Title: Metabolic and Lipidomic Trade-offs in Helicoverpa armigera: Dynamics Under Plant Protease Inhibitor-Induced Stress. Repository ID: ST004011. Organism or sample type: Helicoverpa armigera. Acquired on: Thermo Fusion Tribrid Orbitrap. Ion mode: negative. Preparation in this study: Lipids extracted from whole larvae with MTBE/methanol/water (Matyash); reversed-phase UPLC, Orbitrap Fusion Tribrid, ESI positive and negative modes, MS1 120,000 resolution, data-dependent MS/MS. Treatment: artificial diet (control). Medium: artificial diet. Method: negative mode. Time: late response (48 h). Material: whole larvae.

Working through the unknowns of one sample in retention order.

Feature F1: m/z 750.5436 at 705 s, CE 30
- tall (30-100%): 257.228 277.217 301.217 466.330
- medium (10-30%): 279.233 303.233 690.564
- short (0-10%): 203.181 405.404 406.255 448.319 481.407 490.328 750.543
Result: Likely the lipid PE O-38:5 (C43H78NO7P, [M-H]-). Estimated probability 0.89.
Fragment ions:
  m/z 203.181 C15H23-
  m/z 257.228 C19H29-
  m/z 277.217 C18H29O2-
  m/z 279.233 C18H31O2-
  m/z 301.217 C20H29O2-
  m/z 303.233 C20H31O2-
  m/z 406.255 C30H32N-
  m/z 448.319 C23H47NO5P-
  m/z 466.330 C23H49NO6P-
  m/z 481.407 C33H53O2-
  m/z 490.328 C25H49NO6P-
  m/z 750.543 C43H77NO7P- (precursor)

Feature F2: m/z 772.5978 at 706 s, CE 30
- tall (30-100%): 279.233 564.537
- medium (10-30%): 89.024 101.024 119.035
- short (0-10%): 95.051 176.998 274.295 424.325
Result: Ion formula probably C43H82NO10-. Estimated probability 0.89.
Fragment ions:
  m/z 89.024 C3H5O3-
  m/z 95.051 C6H7O-
  m/z 101.024 C4H5O3-
  m/z 119.035 C4H7O4-
  m/z 279.233 C18H31O2-
  m/z 424.325 C28H42NO2-
  m/z 564.537 C36H70NO3-

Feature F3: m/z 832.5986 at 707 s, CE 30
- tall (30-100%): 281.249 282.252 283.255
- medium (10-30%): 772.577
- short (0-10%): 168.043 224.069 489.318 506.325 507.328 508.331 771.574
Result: Ion C45H85NO10P-, likely [M+HCOO]- of C44H84NO8P; structure open. Likely class: Glycerophospholipids. What was isolated is the M+2 isotope of that ion. Estimated probability 0.85.

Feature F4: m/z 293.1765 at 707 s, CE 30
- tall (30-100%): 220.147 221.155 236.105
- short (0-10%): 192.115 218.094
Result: Tentative formulas, best first: C17H25O4- (100% of fragment height). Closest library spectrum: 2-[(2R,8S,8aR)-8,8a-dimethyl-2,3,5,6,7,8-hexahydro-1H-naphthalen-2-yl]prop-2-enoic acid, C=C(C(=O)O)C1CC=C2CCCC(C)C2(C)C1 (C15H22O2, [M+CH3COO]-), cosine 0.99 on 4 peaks; too weak to name it.

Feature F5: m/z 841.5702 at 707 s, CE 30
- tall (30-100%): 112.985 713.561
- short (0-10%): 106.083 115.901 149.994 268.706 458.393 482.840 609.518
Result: Ion formula probably C43H83N2NaO10P-. Another ion of the same compound would help confirm this. Estimated probability 0.80.
Fragment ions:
  m/z 112.985 C2H2NaO4-
  m/z 149.994 CH6NNaO4P-

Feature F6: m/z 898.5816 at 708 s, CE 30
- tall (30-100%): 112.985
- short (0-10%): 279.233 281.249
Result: Ion formula probably C46H86NNaO12P-. Another ion of the same compound would help confirm this. Estimated probability 0.73.
Fragment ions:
  m/z 112.985 C2H2NaO4-
  m/z 281.249 C18H33O2-

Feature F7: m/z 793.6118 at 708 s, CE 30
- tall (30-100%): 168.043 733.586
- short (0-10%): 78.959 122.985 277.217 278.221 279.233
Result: Likely the lipid SM 36:0;O3 (C41H85N2O7P, [M+HCOO]-). Estimated probability 0.76.
Fragment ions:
  m/z 78.959 O3P-
  m/z 168.043 C4H11NO4P-
  m/z 733.586 C40H82N2O7P- (C2H4O2 lost)

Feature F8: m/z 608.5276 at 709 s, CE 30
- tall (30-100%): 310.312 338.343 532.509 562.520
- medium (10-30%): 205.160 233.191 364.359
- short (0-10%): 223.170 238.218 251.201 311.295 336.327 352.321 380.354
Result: Ion formula probably C37H70NO5-. Estimated probability 0.81.
Fragment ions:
  m/z 205.160 C14H21O-
  m/z 223.170 C14H23O2-
  m/z 233.191 C16H25O-
  m/z 238.218 C15H28NO-
  m/z 251.201 C16H27O2-
  m/z 310.312 C20H40NO-
  m/z 311.295 C20H39O2-
  m/z 336.327 C22H42NO-
  m/z 338.343 C22H44NO-
  m/z 352.321 C22H42NO2-
  m/z 364.359 C24H46NO-
  m/z 380.354 C24H46NO2-
  m/z 532.509 C35H66NO2- (C2H4O3 lost)
  m/z 562.520 C36H68NO3- (CH2O2 lost)
